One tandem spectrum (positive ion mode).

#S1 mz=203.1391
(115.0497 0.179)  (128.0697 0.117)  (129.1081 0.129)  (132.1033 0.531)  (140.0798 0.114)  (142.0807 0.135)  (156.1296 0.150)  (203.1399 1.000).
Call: Best ion formula, uncertain: C9H19N2O3+. Another ion of the same compound would help confirm this. Estimated probability 0.58. Retention 51 s.
Annotated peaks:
  m/z 115.0497 C4H7N2O2+ (C5H12O lost)
  m/z 128.0697 C6H10NO2+ (C3H9NO lost)
  m/z 132.1033 C6H14NO2+ (C3H5NO lost)
  m/z 203.1399 precursor

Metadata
Acquired on: maXis
Run type: blank
Title: Staphylococcus healthy skin isolates
